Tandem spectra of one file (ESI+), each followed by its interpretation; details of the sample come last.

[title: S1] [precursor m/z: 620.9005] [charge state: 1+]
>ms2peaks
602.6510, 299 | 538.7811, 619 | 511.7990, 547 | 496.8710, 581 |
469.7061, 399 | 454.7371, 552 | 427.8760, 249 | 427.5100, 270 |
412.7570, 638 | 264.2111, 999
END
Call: Reads as inorganic or metal-containing ion. Estimated probability 0.65. Retention time: 1664 s.

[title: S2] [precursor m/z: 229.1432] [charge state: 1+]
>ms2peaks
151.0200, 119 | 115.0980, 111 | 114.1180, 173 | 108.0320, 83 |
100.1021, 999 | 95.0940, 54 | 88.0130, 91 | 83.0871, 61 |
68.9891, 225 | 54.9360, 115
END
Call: Tentative composition C12H21O4+. This ion alone may not settle the call. Some main peaks are unassigned, so the spectrum may be mixed. Retention time: 1661 s.

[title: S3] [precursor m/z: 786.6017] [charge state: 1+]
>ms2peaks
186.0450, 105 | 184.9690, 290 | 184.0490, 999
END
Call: Tentative composition C42H86NNaO8P+. This ion alone may not settle the call. Estimated probability 0.72. Retention time: 1665 s.

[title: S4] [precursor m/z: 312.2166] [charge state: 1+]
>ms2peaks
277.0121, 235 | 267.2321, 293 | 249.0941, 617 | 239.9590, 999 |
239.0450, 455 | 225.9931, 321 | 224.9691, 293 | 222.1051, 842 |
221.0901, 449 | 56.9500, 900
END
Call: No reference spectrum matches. No confident formula. Retention time: 1670 s.

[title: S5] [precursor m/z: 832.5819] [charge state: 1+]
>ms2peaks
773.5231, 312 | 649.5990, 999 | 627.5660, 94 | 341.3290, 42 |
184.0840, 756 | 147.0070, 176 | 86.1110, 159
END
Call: Tentative composition C46H84NNaO8P+. This scan alone may not settle the call. Retention time: 1663 s.

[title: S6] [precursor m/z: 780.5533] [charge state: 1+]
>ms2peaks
721.5400, 266 = C42H76NO6P+• | 597.5441, 585 = C37H73O5+ (C7H6NO3P lost) | 575.5421, 180 = C41H69N+• | 184.0650, 999 |
146.9530, 237 | 86.1000, 140
END
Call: Tentatively the lipid PC 36:5 (C44H78NO8P, [M+H]+). This scan alone may not settle the call. Estimated probability 0.66. Retention time: 1661 s.

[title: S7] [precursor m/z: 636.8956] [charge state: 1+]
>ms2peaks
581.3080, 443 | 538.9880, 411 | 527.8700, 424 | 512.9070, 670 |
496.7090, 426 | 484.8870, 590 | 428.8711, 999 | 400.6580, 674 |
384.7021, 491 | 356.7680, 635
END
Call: Reads as inorganic or metal-containing ion. Estimated probability 0.65. Retention time: 1662 s.

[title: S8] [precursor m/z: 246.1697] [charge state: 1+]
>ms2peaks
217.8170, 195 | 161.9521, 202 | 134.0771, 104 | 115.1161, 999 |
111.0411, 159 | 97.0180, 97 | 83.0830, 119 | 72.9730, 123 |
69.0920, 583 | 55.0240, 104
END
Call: Tentative composition C12H24NO4+. Some main peaks are unassigned, so the spectrum may be mixed. Retention time: 1663 s.

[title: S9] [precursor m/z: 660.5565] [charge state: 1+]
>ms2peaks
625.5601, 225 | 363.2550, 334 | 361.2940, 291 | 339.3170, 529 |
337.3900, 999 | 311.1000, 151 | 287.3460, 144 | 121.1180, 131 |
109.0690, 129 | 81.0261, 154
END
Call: Tentative composition C41H74NO5+. Some main peaks are unassigned, so the spectrum may be mixed. Retention time: 1661 s.

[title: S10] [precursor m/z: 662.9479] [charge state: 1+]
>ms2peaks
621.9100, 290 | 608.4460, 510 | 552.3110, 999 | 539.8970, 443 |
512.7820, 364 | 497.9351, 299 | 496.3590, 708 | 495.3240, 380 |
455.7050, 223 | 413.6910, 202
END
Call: Reads as inorganic or metal-containing ion. This scan alone may not settle the call. Estimated probability 0.75. Retention time: 1660 s.

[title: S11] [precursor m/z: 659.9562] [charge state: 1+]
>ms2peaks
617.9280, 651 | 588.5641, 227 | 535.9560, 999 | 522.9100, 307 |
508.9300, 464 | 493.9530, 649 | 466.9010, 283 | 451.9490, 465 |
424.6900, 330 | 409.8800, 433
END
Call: Reads as inorganic or metal-containing ion. Estimated probability 0.65. Retention time: 1662 s.

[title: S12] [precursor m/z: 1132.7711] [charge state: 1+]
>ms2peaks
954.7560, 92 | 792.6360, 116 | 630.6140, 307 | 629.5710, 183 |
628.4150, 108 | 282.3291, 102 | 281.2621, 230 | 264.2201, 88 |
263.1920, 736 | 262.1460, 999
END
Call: Ion formula C60H110NO18+; adduct and structure open. This scan alone may not settle the call. Retention time: 1670 s.

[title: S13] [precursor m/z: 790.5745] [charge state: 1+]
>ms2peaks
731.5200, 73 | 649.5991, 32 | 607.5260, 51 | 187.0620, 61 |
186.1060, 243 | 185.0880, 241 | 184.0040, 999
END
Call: Tentatively the lipid PC O-36:4 (C44H82NO7P, [M+Na]+). This ion alone may not settle the call. Estimated probability 0.70. Retention time: 1664 s.

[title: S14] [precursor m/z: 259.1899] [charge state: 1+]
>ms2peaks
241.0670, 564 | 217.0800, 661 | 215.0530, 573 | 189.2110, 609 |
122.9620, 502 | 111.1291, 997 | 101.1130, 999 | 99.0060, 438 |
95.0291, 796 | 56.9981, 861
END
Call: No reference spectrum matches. No confident formula. Retention time: 1664 s.

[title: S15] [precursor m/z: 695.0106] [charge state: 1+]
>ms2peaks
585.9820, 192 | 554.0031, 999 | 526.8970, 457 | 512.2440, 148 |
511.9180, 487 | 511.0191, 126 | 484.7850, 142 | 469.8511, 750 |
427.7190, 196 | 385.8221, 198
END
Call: Reads as inorganic or metal-containing ion. Estimated probability 0.65. Retention time: 1662 s.

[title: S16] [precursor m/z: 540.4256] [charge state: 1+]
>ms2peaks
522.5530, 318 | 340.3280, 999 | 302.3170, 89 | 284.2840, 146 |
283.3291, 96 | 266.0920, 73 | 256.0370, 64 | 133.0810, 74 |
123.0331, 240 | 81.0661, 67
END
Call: Tentative composition C31H58NO6+. This scan alone may not settle the call. Some main peaks are unassigned, so the spectrum may be mixed. Retention time: 1663 s.

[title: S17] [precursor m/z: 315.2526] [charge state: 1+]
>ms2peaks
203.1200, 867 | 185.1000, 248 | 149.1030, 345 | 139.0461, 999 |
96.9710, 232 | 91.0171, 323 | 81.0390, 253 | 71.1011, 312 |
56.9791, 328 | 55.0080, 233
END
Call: Tentative composition C18H35O4+. This scan alone may not settle the call. Some main peaks are unassigned, so the spectrum may be mixed. Retention time: 1666 s.

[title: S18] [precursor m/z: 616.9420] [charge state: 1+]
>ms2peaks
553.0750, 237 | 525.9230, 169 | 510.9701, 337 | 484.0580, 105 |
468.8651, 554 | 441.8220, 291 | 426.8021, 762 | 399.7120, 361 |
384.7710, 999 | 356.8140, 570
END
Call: Reads as inorganic or metal-containing ion. Estimated probability 0.65. Retention time: 1662 s.

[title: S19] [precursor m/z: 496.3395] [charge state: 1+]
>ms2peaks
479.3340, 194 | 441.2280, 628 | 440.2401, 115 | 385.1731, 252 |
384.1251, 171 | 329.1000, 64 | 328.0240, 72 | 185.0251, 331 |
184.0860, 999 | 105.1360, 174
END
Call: Tentative composition C24H51NO7P+. Retention time: 1662 s.

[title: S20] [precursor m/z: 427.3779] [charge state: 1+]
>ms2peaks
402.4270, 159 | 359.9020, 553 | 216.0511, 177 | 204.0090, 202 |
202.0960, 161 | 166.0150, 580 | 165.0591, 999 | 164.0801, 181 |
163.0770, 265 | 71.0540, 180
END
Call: Ion formula C26H51O4+; adduct and structure open. This scan alone may not settle the call. Some main peaks are unassigned, so the spectrum may be mixed. Retention time: 1661 s.

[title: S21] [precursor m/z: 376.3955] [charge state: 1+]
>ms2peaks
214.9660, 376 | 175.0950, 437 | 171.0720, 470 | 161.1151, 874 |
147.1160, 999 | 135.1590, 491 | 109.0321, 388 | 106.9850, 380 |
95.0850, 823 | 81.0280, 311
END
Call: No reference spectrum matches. No confident formula. Retention time: 1661 s.

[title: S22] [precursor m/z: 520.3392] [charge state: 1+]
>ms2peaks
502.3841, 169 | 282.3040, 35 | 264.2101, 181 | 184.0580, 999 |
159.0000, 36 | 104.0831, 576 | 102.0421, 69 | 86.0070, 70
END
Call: Ion formula C26H51NO7P+; adduct and structure open. This scan alone may not settle the call. Retention time: 1665 s.

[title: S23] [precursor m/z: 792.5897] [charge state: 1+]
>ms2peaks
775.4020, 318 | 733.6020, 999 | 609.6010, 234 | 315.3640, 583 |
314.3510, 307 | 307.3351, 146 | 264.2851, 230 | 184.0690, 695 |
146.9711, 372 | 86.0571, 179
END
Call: Tentative composition C46H83NO7P+. Retention time: 1670 s.

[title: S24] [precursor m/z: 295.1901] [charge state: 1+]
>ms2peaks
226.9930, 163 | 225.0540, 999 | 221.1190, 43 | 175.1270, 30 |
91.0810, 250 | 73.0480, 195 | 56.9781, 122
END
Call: Reads as siloxane background ion. This scan alone may not settle the call. Estimated probability 0.93. Retention time: 1661 s.

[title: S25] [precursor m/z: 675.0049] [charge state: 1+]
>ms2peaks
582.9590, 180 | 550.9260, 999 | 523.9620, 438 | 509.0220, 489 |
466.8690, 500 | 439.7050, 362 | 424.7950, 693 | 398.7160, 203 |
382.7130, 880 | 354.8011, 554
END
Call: Reads as inorganic or metal-containing ion. Estimated probability 0.65. Retention time: 1662 s.

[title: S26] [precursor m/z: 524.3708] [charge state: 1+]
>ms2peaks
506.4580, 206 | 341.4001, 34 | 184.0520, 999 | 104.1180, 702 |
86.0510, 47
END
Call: Tentative composition C26H55NO7P+. Likely class: Glycerophospholipids. This scan alone may not settle the call. Estimated probability 0.89. Retention time: 1670 s.

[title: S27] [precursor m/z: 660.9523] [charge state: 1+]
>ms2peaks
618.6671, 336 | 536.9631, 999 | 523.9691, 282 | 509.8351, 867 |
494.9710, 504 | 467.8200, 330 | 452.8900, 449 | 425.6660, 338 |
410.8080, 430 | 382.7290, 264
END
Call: Reads as inorganic or metal-containing ion. Estimated probability 0.65. Retention time: 1670 s.

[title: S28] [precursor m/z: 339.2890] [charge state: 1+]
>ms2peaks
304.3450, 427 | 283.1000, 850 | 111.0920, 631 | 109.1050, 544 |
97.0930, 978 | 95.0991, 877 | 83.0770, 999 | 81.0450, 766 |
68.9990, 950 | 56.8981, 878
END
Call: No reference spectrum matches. No confident formula. Retention time: 1662 s.

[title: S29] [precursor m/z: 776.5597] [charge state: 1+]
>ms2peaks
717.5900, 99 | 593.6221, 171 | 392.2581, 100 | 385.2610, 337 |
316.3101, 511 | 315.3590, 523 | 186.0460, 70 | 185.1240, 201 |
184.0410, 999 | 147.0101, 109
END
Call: Tentative composition C45H79NO7P+. This scan alone may not settle the call. Retention time: 1670 s.

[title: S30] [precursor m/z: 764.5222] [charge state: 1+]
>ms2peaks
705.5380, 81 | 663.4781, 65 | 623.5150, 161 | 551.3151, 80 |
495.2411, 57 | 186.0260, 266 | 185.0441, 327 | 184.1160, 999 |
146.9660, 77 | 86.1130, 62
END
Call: Tentative composition C43H75NO8P+. Some main peaks are unassigned, so the spectrum may be mixed. Retention time: 1667 s.

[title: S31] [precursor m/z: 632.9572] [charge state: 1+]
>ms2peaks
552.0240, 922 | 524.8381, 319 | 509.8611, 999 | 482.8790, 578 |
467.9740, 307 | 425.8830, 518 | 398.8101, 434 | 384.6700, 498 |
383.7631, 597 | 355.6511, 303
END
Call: Reads as inorganic or metal-containing ion. Estimated probability 0.65. Retention time: 1668 s.

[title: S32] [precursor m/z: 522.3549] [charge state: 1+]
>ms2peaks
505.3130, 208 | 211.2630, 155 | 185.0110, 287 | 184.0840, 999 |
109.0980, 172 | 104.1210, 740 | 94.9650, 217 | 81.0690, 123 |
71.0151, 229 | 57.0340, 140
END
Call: Tentative composition C26H53NO7P+. Some main peaks are unassigned, so the spectrum may be mixed. Retention time: 1667 s.

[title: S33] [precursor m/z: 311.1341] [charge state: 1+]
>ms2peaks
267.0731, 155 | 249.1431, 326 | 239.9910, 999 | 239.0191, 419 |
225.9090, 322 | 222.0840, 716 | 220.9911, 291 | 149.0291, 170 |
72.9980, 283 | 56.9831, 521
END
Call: Reads as siloxane background ion. This scan alone may not settle the call. Estimated probability 0.93. Retention time: 1663 s.

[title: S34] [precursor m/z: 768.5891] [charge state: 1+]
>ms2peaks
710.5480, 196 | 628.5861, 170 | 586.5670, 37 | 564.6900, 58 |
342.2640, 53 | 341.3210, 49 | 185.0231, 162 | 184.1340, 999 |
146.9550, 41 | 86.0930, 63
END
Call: Tentative composition C44H83NO7P+. This scan alone may not settle the call. Retention time: 1667 s.

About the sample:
Sample origin: Homo sapiens
Mass spectrometer: Orbitrap Eclipse
Method: MS/MS in quadrupole linear ion trap
Material: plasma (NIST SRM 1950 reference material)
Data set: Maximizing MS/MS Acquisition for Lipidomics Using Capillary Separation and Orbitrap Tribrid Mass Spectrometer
